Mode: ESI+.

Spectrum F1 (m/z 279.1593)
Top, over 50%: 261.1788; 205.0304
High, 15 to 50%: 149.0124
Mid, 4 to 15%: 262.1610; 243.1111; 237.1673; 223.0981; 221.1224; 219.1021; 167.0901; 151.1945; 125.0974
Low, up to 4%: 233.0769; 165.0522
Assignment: Ion formula C16H23O4+; adduct and structure open. A better scan would help confirm this. Much of the strong signal is not assigned to this ion. Eluted at 4921 s.

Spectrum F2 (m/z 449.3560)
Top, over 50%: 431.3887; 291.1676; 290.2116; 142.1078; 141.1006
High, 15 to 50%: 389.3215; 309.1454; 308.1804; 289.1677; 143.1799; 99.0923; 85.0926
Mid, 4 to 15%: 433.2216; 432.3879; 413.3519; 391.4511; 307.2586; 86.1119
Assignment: Small ions: 143.1799 C10H23+, 99.0923 C5H11N2+. Eluted at 4929 s.

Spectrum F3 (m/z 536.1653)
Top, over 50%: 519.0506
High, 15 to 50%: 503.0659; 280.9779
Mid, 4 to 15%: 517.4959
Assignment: Likely siloxane background ion. A better scan would help confirm this. (p = 0.93). Eluted at 4931 s.

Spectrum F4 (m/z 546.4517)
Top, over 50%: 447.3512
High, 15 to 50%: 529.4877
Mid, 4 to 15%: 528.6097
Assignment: Best ion formula, uncertain: C34H60NO4+. A better scan would help confirm this. Eluted at 4942 s.

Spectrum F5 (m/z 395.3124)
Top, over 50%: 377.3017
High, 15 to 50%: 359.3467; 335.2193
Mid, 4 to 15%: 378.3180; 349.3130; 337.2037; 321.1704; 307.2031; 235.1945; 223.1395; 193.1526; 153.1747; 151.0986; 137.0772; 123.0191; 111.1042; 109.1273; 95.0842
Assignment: Precursor loses H2O to 377.3017. Small ions: 123.0191 C5H3N2O2+. Ranked ion formulas (unconfirmed): C20H39N6O2+ (36% of fragment height). Eluted at 4955 s.

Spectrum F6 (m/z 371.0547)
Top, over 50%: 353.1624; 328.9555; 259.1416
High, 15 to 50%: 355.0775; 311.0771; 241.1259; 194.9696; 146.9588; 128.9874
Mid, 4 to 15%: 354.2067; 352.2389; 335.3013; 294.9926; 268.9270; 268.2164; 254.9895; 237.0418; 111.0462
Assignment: Likely metal adduct ion. A better scan would help confirm this. (p = 0.76). Eluted at 4960 s.

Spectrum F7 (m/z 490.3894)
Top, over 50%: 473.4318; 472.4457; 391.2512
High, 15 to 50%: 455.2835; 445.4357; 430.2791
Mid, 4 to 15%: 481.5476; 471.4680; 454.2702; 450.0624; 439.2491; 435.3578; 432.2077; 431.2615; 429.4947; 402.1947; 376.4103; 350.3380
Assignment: Best ion formula, uncertain: C30H52NO4+. Much of the strong signal is not assigned to this ion. Eluted at 4961 s.

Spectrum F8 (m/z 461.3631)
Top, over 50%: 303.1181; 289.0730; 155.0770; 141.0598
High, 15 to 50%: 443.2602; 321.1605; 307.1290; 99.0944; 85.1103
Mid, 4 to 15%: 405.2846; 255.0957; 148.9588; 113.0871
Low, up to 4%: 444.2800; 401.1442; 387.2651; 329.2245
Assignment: Ion formula C29H49O4+; adduct and structure open. A better scan would help confirm this. Much of the strong signal is not assigned to this ion. Eluted at 4966 s.

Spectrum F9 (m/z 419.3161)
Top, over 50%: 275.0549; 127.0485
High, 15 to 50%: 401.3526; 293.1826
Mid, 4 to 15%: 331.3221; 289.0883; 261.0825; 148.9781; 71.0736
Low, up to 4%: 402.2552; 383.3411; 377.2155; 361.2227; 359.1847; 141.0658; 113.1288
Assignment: Best ion formula, uncertain: C26H43O4+. A better scan would help confirm this. Much of the strong signal is not assigned to this ion. Eluted at 4971 s.

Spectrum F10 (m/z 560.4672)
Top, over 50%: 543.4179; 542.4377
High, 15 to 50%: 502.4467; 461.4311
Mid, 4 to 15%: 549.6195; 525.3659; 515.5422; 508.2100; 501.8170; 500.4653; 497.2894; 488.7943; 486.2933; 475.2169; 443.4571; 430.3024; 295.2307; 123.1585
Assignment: Best ion formula, uncertain: C35H62NO4+. A better scan would help confirm this. Eluted at 4972 s.

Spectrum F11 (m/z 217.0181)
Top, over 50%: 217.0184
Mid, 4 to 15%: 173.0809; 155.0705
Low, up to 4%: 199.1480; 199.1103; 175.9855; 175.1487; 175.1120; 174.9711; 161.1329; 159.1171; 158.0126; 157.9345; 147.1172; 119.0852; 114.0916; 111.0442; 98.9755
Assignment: Precursor loses C3H6 to 174.9711. Small ions: 111.0442 C6H7O2+. Eluted at 4974 s.

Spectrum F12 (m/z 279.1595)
Top, over 50%: 149.0234 [C8H5O3+ loss of C8H18O]; 137.0964 [C9H13O+ loss of C7H10O3]
High, 15 to 50%: 219.0573; 201.0464; 149.0959 [C10H13O+ loss of C6H10O3]; 135.1170 [C10H15+ loss of C6H8O4]; 123.1167 [C9H15+ loss of C7H8O4]; 123.0804 [C8H11O+ loss of C8H12O3]; 121.1013 [C9H13+ loss of C7H10O4]; 116.9682; 109.1017 [C8H13+ loss of C8H10O4]; 107.0859 [C8H11+ loss of C8H12O4]; 95.0857 [C7H11+ loss of C9H12O4]
Mid, 4 to 15%: 261.2020; 221.1158; 177.1280 [C12H17O+ loss of C4H6O3]; 151.1126 [C10H15O+ loss of C6H8O3]; 149.1326 [C11H17+ loss of C5H6O4]
Assignment: Ion C16H23O4+, likely [M+H]+ of C16H22O4; structure open. Class: Benzene and substituted derivatives. (p = 0.84). Eluted at 4984 s.
Ranked candidates for C16H22O4 [M+H]+: Dibutyl phthalate, CCCCOC(=O)c1ccccc1C(=O)OCCCC 30% | Diisobutyl phthalate, CC(C)COC(=O)c1ccccc1C(=O)OCC(C)C 7% | MEHP, CCCCC(CC)COC(=O)c1ccccc1C(=O)O 5% | none of these 58%

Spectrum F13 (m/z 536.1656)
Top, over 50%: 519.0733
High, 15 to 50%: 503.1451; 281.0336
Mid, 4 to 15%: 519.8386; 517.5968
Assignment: Likely siloxane background ion. A better scan would help confirm this. (p = 0.93). Eluted at 4992 s.

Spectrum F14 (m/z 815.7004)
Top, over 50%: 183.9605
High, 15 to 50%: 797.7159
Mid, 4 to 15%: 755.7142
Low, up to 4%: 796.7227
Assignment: Best ion formula, uncertain: C47H96N2O6P+. Much of the strong signal is not assigned to this ion. Eluted at 4997 s.

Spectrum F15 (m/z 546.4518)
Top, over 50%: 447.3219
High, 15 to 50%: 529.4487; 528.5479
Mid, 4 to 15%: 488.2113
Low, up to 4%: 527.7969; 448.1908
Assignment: Best ion formula, uncertain: C34H60NO4+. A better scan would help confirm this. Much of the strong signal is not assigned to this ion. Eluted at 5004 s.

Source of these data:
Species: Mus musculus
Acquired on: LTQ Orbitrap Velos Pro
Preparation in this study: Lung homogenized in ammonium bicarbonate; MPLEx chloroform/methanol extraction, lipid (organic) phase analysed by LC-MS/MS on LTQ Orbitrap Velos Pro, positive mode.
Method: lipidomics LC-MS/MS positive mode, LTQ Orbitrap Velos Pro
Material: lung
Time: 2 days
Study: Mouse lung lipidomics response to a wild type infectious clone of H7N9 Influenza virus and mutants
Tags: omics, lipidomics, H7N9
